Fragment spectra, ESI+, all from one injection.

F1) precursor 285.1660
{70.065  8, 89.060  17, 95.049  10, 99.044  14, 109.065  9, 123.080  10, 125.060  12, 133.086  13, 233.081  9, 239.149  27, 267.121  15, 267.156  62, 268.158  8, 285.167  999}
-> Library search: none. Tentative formulas, best first: C10H25N2O7+ (score 0.76, explains 81%). If right, neutral C10H24N2O7, [M+H]+. Under C10H25N2O7+: fragments: 267.156 C10H23N2O6+, 133.086 C6H13O3+, 125.060 C7H9O2+, 109.065 C7H9O+, 99.044 C5H7O2+, 95.049 C6H7O+, 89.060 C4H9O2+, 70.065 C4H8N+. Losses from the precursor: H2O to 267.156. Elutes at 64 s.

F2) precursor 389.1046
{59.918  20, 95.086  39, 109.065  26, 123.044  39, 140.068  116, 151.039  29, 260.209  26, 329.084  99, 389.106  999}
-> C14H22NaO11+; most likely C14H22O11 as [M+Na]+. No structure assigned. This ion alone may not settle the call. (p = 0.77). Elutes at 65 s.
Annotated peaks: 389.106 C14H22NaO11+ precursor; 329.084 C12H18NaO9+ loss of C2H4O2; 151.039 C8H7O3+; 123.044 C7H7O2+; 109.065 C7H9O+; 95.086 C7H11+

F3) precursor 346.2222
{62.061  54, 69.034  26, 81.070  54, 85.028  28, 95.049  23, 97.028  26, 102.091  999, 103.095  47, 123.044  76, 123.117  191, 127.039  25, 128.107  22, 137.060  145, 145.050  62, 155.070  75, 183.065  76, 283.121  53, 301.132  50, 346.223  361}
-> Ion formula probably C17H32NO6+. (p = 0.53). Elutes at 68 s.
Annotated peaks: 346.223 C17H32NO6+ precursor; 183.065 C9H11O4+; 155.070 C8H11O3+; 145.050 C6H9O4+; 137.060 C8H9O2+; 123.117 C9H15+; 123.044 C7H7O2+; 102.091 C5H12NO+; 81.070 C6H9+; 62.061 C2H8NO+

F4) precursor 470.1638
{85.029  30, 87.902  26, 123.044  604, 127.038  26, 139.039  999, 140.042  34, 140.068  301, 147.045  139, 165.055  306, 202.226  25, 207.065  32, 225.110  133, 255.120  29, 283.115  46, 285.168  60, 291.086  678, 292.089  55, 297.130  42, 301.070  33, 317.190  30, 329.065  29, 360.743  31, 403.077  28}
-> Tentatively Catechin 7-O-glucopyranoside, OCC1OC(Oc2cc(O)c3c(c2)OC(c2ccc(O)c(O)c2)C(O)C3)C(O)C(O)C1O or a related isomer (C21H24O11, [M+NH4]+). Likely class: Flavonoids. This scan alone may not settle the call. (p = 0.52). Elutes at 68 s.
Annotated peaks: 291.086 C15H15O6+; 285.168 C15H25O5+; 165.055 C9H9O3+; 147.045 C9H7O2+; 139.039 C7H7O3+; 123.044 C7H7O2+
Structure candidates for C21H24O11 [M+NH4]+, most likely first: Catechin 7-O-glucopyranoside, OCC1OC(Oc2cc(O)c3c(c2)OC(c2ccc(O)c(O)c2)C(O)C3)C(O)C(O)C1O 0.31; Catechin 3-O-glucose, OCC1OC(OC2Cc3c(O)cc(O)cc3OC2c2ccc(O)c(O)c2)C(O)C(O)C1O 0.09; Catechin-5-O-glucoside, OCC1OC(Oc2cc(O)cc3c2CC(O)C(c2ccc(O)c(O)c2)O3)C(O)C(O)C1O 0.08; Catechin 3'-glucoside, OCC1OC(Oc2cc(C3Oc4cc(O)cc(O)c4CC3O)ccc2O)C(O)C(O)C1O 0.03; Catechin 4'-O-glucopyranoside, OCC1OC(Oc2ccc(C3Oc4cc(O)cc(O)c4CC3O)cc2O)C(O)C(O)C1O 0.03; something else 0.46

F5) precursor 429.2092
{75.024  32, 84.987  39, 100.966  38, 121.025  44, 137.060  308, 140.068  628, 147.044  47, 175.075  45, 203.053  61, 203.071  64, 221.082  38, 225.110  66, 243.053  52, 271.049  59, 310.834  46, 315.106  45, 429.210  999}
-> Ion formula probably C19H34NaO9+. Elutes at 69 s.

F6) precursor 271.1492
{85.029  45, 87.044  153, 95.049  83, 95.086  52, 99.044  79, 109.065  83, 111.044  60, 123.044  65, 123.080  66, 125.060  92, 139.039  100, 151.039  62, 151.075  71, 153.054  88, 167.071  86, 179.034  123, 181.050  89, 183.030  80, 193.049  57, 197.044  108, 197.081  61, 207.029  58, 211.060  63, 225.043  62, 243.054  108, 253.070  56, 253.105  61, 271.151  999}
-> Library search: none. No formula scored well. Fragments with one fitting formula: 95.086 C7H11+, 87.044 C4H7O2+, 85.029 C4H5O2+. Elutes at 69 s.

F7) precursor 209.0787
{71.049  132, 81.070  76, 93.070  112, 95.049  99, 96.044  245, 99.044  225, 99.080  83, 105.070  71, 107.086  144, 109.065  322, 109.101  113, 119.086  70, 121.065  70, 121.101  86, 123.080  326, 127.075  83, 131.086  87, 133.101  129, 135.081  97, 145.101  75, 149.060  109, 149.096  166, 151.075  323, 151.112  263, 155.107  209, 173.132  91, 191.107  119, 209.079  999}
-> C9H14NaO4+; most likely C9H14O4 as [M+Na]+. No structure assigned. This ion alone may not settle the call. (p = 0.88). Elutes at 70 s.
Annotated peaks: 209.079 C9H14NaO4+ precursor; 151.075 C9H11O2+ loss of H3NaO2; 149.060 C9H9O2+ loss of H5NaO2; 127.075 C7H11O2+ loss of C2H3NaO2; 121.065 C8H9O+ loss of CH5NaO3; 109.065 C7H9O+; 107.086 C8H11+; 105.070 C8H9+; 99.080 C6H11O+; 99.044 C5H7O2+; 95.049 C6H7O+; 93.070 C7H9+; 81.070 C6H9+; 71.049 C4H7O+

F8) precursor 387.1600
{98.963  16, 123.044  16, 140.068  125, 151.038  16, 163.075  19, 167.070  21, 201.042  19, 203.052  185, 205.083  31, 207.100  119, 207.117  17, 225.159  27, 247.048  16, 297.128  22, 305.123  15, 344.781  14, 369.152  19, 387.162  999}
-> C16H28NaO9+; most likely C16H28O9 as [M+Na]+. No structure assigned. (p = 0.82). Elutes at 71 s.
Annotated peaks: 387.162 C16H28NaO9+ precursor; 369.152 C16H26NaO8+ loss of H2O; 305.123 C13H21O8+ loss of C3H7NaO; 207.117 C16H15+; 207.100 C10H16NaO3+; 205.083 C10H14NaO3+; 203.052 C6H12NaO6+; 167.070 C9H11O3+; 163.075 C10H11O2+; 151.038 C8H7O3+; 123.044 C7H7O2+

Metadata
Sample origin: Homo sapiens
Mass spectrometer: Q Exactive
Sample: material: oral cavity swab; time: day 6; method: C18 reverse phase, positive ESI, Q Exactive; extract: ethanol-water (9:1)
Repository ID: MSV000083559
